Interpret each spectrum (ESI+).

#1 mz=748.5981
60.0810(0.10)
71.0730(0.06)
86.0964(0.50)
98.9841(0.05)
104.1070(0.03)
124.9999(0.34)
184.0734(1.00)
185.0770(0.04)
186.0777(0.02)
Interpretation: By mass alone: 86.0964 C5H12N+, 60.0810 C3H10N+. RT 532 s.

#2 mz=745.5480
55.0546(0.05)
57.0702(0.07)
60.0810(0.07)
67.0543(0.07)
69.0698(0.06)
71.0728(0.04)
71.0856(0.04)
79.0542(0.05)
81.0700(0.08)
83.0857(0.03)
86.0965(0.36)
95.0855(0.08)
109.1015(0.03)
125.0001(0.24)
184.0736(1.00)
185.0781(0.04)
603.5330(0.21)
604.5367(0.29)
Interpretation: Tentative composition C40H78N2O8P+. Confidence 0.58. RT 559 s.
Peak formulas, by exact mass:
  184.0736 = C5H15NO4P+
  125.0001 = C2H6O4P+
  95.0855 = C7H11+
  86.0965 = C5H12N+
  81.0700 = C6H9+
  79.0542 = C6H7+
  71.0856 = C5H11+
  69.0698 = C5H9+
  67.0543 = C5H7+
  60.0810 = C3H10N+
  57.0702 = C4H9+
  55.0546 = C4H7+

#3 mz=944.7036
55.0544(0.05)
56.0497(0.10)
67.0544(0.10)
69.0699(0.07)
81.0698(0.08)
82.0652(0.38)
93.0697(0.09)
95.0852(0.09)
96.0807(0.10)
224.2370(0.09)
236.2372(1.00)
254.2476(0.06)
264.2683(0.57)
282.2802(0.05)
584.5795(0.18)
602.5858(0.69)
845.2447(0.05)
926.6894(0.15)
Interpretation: Tentatively the lipid Hex2Cer 40:2;O2 (C52H97NO13, [M+H]+). Confidence 0.52. RT 534 s.
Peak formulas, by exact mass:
  602.5858 = C40H76NO2+
  584.5795 = C40H74NO+
  282.2802 = C18H36NO+
  264.2683 = C18H34N+
  254.2476 = C16H32NO+
  236.2372 = C16H30N+
  224.2370 = C15H30N+
  96.0807 = C6H10N+
  95.0852 = C7H11+
  93.0697 = C7H9+
  82.0652 = C5H8N+
  81.0698 = C6H9+
  69.0699 = C5H9+
  67.0544 = C5H7+
  56.0497 = C3H6N+
  55.0544 = C4H7+

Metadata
Species: Homo sapiens
Acquired on: Q Exactive
Treatment: before Trikafta
Clinical group: cystic fibrosis
Study: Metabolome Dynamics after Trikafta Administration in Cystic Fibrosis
Tags: Cystic fibrosis, TRIKAFTA
